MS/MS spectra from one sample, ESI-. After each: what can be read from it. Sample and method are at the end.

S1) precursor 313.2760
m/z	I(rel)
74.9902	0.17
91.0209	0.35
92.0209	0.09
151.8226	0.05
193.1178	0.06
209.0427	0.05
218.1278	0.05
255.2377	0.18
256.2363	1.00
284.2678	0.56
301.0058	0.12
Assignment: Composition C19H37O3-; not identified further. This scan alone may not settle the call. Some main peaks are unassigned, so the spectrum may be mixed. It comes off at 9.9 min. Energy setting: 40.

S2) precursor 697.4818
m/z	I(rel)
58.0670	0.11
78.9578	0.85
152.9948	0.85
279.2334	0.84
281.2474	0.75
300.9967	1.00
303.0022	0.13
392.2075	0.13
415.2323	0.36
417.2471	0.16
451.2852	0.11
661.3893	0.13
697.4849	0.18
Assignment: Composition C39H70O8P-; not identified further. It comes off at 9.9 min. Energy setting: 40.

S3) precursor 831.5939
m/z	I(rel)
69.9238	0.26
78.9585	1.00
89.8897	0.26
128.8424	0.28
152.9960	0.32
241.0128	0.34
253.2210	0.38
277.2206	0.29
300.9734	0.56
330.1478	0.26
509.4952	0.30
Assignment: Ion formula probably C45H85NO10P-. The selected precursor is its M+1 isotope peak. The spectrum may be mixed. It comes off at 9.9 min. Energy setting: 40.

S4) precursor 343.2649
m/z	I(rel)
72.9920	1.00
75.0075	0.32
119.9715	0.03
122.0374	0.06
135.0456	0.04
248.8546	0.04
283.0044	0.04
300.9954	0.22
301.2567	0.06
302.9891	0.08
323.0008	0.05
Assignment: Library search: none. No confident formula. The spectrum may be mixed. It comes off at 9.9 min. Energy setting: 40.

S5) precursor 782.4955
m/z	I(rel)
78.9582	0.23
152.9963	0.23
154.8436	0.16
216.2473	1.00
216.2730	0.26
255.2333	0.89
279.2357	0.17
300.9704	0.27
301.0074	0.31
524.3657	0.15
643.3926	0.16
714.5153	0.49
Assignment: Ion formula probably C40H74NNaO10P-. This ion alone may not settle the call. It comes off at 9.9 min. Energy setting: 40.

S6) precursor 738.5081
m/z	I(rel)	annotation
70.0568	0.10
78.9579	0.10	O3P-
86.9957	0.10
123.8402	0.10
124.1231	0.10
152.9973	0.13
278.2390	0.11
279.2324	1.00
300.9724	0.15
301.0049	0.15
450.1656	0.10
523.1550	0.10
614.7144	0.10
Assignment: [M-H]- of C41H74NO8P; a weak lead is CCC=CCC=CCC=CCCCCCCCC(=O)NCCOP(=O)(O)OCC(O)COC(=O)CCCCCCCC=CCCCCCCCC or something close to it. Class: Glycerophospholipids. It comes off at 9.9 min. Energy setting: 40.
Ranked candidates for C41H74NO8P [M-H]-: 0.26 CCCCCC=CCC=CCCCCCCCC(=O)NCCOP(=O)(O)OCC(O)COC(=O)CCCCCCCC=CC=CCCCCCC; 0.09 CCC=CCC=CCC=CCCCCCCCC(=O)NCCOP(=O)(O)OCC(O)COC(=O)CCCCCCCC=CCCCCCCCC; 0.05 LNAPE 18:2/N-18:2, CCCCCC=CCC=CCCCCCCCC(=O)NCCOP(=O)(O)OCC(O)COC(=O)CCCCCCCC=CCC=CCCCCC; 0.60 none of these

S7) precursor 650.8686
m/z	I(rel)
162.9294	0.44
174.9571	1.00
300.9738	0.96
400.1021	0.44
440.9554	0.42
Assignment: Reads as inorganic or metal-containing ion. It comes off at 9.9 min. Energy setting: 40.

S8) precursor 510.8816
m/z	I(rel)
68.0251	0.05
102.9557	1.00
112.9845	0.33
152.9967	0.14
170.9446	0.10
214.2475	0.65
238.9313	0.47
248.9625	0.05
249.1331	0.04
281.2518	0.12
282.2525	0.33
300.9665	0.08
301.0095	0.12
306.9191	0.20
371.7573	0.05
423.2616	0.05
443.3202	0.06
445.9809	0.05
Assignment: Reads as inorganic or metal-containing ion. It comes off at 9.9 min. Energy setting: 40.

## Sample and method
Sample origin: Triticum aestivum
Instrument: Thermo Q Exactive HF-X Orbitrap
Preparation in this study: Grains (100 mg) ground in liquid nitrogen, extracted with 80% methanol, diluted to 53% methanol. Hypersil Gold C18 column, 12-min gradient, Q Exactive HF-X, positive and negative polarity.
Strain: Zhengmai 7698
Method: negative polarity, C18
Extract: 80% methanol
Material: grain
Sample: sample source: wheat grains
Study: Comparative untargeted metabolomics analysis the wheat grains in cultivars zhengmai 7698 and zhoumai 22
